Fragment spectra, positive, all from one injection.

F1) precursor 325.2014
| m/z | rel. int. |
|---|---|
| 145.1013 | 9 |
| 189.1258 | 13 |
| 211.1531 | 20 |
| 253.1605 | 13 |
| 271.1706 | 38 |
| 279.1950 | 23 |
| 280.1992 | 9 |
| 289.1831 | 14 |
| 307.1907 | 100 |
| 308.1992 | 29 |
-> Losses from the precursor: H2O to 307.1907, CH2O2 to 279.1950, 3 H2O to 271.1706. C18H29O5+; most likely C18H28O5 as [M+H]+. No structure assigned. RT = 251 s

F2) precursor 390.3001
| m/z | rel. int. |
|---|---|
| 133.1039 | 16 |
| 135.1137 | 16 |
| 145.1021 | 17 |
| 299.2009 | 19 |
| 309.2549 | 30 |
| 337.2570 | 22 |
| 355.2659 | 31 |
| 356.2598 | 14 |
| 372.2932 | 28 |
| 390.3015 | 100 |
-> Ion formula C24H40NO3+; adduct and structure open. RT = 261 s

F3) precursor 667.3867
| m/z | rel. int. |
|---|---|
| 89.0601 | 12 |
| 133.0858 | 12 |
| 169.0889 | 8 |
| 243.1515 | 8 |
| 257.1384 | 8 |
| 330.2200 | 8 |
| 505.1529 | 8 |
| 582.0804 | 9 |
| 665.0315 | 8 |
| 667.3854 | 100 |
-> Ion formula C30H60NaO14+; adduct and structure open. This ion alone may not settle the call. RT = 273 s

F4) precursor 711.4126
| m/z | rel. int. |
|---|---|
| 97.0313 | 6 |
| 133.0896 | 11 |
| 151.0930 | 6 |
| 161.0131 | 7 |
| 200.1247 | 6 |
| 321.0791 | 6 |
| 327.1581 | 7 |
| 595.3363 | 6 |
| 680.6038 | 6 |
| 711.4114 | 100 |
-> Tentative composition C32H64NaO15+. This ion alone may not settle the call. RT = 273 s

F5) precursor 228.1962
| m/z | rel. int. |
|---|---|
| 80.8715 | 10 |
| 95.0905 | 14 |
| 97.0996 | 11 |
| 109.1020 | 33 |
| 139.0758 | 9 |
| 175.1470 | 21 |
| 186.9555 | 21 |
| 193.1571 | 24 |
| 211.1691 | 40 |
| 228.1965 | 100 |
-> Losses from the precursor: NH3 to 211.1691. Main product ions: 211.1691 C13H23O2+, 175.1470 C13H19+, 109.1020 C8H13+. Ion formula C13H26NO2+; adduct and structure open. RT = 275 s

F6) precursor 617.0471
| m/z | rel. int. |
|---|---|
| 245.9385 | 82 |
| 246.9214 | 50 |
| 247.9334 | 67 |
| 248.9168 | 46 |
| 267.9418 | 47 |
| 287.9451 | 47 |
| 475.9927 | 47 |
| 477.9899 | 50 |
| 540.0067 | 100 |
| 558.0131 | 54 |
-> Likely inorganic or metal-containing ion. This scan alone may not settle the call. RT = 282 s

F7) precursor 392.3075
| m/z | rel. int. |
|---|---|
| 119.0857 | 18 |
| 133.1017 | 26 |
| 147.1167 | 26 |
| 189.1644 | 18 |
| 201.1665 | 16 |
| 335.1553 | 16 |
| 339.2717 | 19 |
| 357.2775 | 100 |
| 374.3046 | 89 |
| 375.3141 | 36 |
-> Small ions: 147.1167 C11H15+, 119.0857 C9H11+. Formula: undetermined. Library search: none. RT = 285 s

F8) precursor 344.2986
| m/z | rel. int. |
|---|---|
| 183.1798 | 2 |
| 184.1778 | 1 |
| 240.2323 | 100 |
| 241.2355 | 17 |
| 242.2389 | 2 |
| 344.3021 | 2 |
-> Ion formula C19H39N2O3+; adduct and structure open. The selected precursor is its M+1 isotope peak. RT = 289 s

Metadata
Organism or sample type: Homo sapiens
Instrument: maXis impact HD
This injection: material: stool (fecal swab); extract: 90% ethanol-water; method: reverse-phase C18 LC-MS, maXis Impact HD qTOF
Study: American Gut Phase 1 - Metabolomics
Keywords: human, stool, fecal, metabolome
